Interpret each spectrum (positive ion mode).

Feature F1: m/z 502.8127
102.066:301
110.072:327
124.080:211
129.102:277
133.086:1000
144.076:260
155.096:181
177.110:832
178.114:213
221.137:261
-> Low-mass fragments fit 144.076 C5H10N3O2+, 129.102 C6H13N2O+. No confident formula. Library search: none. Retention time: 4.8 min.

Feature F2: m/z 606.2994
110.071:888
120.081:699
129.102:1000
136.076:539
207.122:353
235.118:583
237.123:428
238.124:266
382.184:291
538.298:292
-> Low-mass fragments fit 136.076 C8H10NO+, 120.081 C8H10N+. No confident formula. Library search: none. Retention time: 4.8 min.

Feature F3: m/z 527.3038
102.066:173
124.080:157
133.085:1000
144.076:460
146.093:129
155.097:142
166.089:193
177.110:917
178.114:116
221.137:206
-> Low-mass fragments fit 144.076 C5H10N3O2+. No confident formula. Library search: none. Retention time: 4.8 min.

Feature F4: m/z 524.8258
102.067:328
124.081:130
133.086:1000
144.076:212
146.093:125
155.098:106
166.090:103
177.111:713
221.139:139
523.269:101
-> Low-mass fragments fit 144.076 C5H10N3O2+, 133.086 C6H13O3+. No confident formula. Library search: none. Retention time: 4.8 min.

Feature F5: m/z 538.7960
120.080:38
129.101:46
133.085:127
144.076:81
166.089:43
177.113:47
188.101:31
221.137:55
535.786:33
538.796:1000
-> Low-mass fragments fit 120.080 C8H10N+. No confident formula. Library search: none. Retention time: 4.8 min.

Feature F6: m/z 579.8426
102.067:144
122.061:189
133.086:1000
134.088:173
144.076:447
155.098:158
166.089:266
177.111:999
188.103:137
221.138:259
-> Low-mass fragments fit 144.076 C5H10N3O2+. No confident formula. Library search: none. Retention time: 4.9 min.

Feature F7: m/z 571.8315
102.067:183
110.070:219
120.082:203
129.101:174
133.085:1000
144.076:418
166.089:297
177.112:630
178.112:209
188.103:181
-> Low-mass fragments fit 110.070 C5H8N3+. No confident formula. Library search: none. Retention time: 5.0 min.

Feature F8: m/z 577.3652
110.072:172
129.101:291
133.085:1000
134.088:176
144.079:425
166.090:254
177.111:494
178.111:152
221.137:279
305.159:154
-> No confident formula. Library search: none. Retention time: 5.0 min.

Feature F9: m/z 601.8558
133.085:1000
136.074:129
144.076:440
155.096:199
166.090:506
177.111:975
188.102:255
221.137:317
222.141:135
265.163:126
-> Low-mass fragments fit 144.076 C5H10N3O2+. No confident formula. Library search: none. Retention time: 5.0 min.

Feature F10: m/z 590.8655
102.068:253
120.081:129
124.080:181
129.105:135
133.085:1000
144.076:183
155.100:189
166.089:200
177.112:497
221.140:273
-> Low-mass fragments fit 144.076 C5H10N3O2+, 120.081 C8H10N+. No confident formula. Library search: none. Retention time: 5.0 min.

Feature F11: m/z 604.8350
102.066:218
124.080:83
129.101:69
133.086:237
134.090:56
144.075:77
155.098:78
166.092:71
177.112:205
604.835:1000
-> Low-mass fragments fit 133.086 C6H13O3+. No confident formula. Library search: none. Retention time: 5.0 min.

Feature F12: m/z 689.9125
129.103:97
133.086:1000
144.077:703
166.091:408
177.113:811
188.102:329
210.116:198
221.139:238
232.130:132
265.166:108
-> Low-mass fragments fit 133.086 C6H13O3+. No confident formula. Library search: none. Retention time: 5.2 min.

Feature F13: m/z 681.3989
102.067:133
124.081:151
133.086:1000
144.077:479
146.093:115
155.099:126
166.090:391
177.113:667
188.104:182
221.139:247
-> Low-mass fragments fit 133.086 C6H13O3+. No confident formula. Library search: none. Retention time: 5.2 min.

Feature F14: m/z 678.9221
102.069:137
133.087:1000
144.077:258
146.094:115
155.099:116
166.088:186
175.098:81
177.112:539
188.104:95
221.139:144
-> No confident formula. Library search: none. Retention time: 5.2 min.

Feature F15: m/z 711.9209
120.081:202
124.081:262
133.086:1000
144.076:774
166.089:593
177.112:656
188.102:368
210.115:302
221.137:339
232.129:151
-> Low-mass fragments fit 144.076 C5H10N3O2+, 133.086 C6H13O3+, 120.081 C8H10N+. No confident formula. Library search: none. Retention time: 5.2 min.

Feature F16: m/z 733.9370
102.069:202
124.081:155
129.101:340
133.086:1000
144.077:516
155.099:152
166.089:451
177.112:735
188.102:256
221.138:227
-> Low-mass fragments fit 133.086 C6H13O3+. No confident formula. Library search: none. Retention time: 5.3 min.

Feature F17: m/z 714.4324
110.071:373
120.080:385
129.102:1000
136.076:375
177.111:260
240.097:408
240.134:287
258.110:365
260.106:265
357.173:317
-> Low-mass fragments fit 136.076 C8H10NO+, 129.102 C6H13N2O+, 120.080 C8H10N+. No confident formula. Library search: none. Retention time: 5.3 min.

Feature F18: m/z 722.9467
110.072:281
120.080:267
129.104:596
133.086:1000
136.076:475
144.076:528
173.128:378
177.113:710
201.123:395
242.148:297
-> Low-mass fragments fit 144.076 C5H10N3O2+, 133.086 C6H13O3+, 120.080 C8H10N+. No confident formula. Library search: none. Retention time: 5.3 min.

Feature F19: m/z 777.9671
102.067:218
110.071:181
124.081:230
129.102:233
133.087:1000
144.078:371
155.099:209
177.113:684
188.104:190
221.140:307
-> Low-mass fragments fit 129.102 C6H13N2O+. No confident formula. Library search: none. Retention time: 5.4 min.

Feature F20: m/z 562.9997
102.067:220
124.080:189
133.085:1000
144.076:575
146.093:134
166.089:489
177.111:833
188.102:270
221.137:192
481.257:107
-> Formula candidates: C18H15BrF2KN8O4+ (77% of fragment height). If right, neutral C18H15BrF2N8O4, [M+K]+. If C18H15BrF2KN8O4+: main product ions: 146.093 C5H12N3O2+, 144.076 C5H10N3O2+, 102.067 C3H8N3O+. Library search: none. Retention time: 5.5 min.

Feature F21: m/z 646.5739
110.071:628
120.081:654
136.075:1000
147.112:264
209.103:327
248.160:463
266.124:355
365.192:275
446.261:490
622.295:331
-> Low-mass fragments fit 147.112 C6H15N2O2+, 120.081 C8H10N+. No confident formula. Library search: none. Retention time: 5.5 min.

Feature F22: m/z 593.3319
124.075:83 (C7H10NO+)
180.101:1000 (C10H14NO2+)
181.105:126
301.156:42 (C17H21N2O3+)
303.169:424 (C17H23N2O3+)
304.172:102
343.164:115 (C19H23N2O4+)
344.171:52
345.176:28
468.246:58 (C26H34N3O5+ (C7H11NO lost))
-> [M+H]+ of C33H44N4O6; best candidate, uncertain: Urobilinogen, CCC1=C(C)C(Cc2[nH]c(Cc3[nH]c(CC4NC(=O)C(C)=C4CC)c(C)c3CCC(=O)O)c(CCC(=O)O)c2C)NC1=O. Likely class: Tetrapyrroles and derivatives. Confidence 0.65. Retention time: 7.1 min.
Chance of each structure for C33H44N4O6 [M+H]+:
  Urobilinogen, CCC1=C(C)C(Cc2[nH]c(Cc3[nH]c(CC4NC(=O)C(C)=C4CC)c(C)c3CCC(=O)O)c(CCC(=O)O)c2C)NC1=O 0.65
  CCC1=C(C)C(Cc2[nH]c(Cc3[nH]c(CC4NC(=O)C(CC)=C4C)c(C)c3CCC(=O)O)c(CCC(=O)O)c2C)NC1=O 0.06
  not listed 0.29

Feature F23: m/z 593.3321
124.075:80 (C7H10NO+)
180.101:1000 (C10H14NO2+)
181.105:126
301.154:69 (C17H21N2O3+)
303.170:382 (C17H23N2O3+)
304.172:97
343.164:105 (C19H23N2O4+)
344.169:59
345.173:32
468.246:40
-> [M+H]+ of C33H44N4O6; best candidate, uncertain: Urobilinogen, CCC1=C(C)C(Cc2[nH]c(Cc3[nH]c(CC4NC(=O)C(C)=C4CC)c(C)c3CCC(=O)O)c(CCC(=O)O)c2C)NC1=O. Likely class: Tetrapyrroles and derivatives. Confidence 0.67. Retention time: 7.1 min.
Chance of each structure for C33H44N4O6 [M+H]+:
  Urobilinogen, CCC1=C(C)C(Cc2[nH]c(Cc3[nH]c(CC4NC(=O)C(C)=C4CC)c(C)c3CCC(=O)O)c(CCC(=O)O)c2C)NC1=O 0.67
  CCC1=C(C)C(Cc2[nH]c(Cc3[nH]c(CC4NC(=O)C(CC)=C4C)c(C)c3CCC(=O)O)c(CCC(=O)O)c2C)NC1=O 0.06
  not listed 0.27

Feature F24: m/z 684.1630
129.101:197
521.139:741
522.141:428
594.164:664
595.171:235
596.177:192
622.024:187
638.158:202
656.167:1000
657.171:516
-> Precursor loses CO to 656.167, CH2O2 to 638.158. No confident formula. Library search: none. Retention time: 7.3 min.

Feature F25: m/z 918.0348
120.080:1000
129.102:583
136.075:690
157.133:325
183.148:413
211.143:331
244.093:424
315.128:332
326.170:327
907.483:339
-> Low-mass fragments fit 120.080 C8H10N+. No confident formula. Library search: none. Retention time: 7.4 min.

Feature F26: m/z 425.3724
109.103:62
110.100:63
163.151:72
196.167:131
210.184:1000 (C13H24NO+)
211.188:232
227.211:190 (C13H27N2O+ (C12H22O2 lost))
228.204:59
295.199:42
408.347:42 (C25H46NO3+ (NH3 lost))
-> Ion formula probably C25H49N2O3+. Confidence 0.86. Retention time: 7.5 min.

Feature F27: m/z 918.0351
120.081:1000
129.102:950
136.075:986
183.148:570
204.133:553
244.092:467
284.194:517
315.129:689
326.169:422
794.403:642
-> Low-mass fragments fit 129.102 C6H13N2O+, 120.081 C8H10N+. No confident formula. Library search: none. Retention time: 7.5 min.

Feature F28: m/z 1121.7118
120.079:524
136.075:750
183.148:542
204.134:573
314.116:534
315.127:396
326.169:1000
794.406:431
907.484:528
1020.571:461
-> No confident formula. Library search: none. Retention time: 7.5 min.

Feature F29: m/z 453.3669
163.148:31
175.148:36
209.201:54 (C13H25N2+)
210.184:1000 (C13H24NO+)
211.187:158
226.175:36
227.211:256 (C13H27N2O+)
228.211:65
418.330:32
436.342:60 (C26H46NO4+ (NH3 lost))
-> Ion formula probably C26H49N2O4+. Confidence 0.85. Retention time: 7.7 min.

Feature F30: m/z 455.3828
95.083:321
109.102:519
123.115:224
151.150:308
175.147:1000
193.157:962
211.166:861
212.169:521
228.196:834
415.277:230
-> Ion formula probably C26H51N2O4+. Retention time: 8.0 min.

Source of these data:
Organism: Homo sapiens
Mass spectrometer: maXis
This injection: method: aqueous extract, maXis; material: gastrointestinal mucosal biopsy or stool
Dataset: Human dataset
Repository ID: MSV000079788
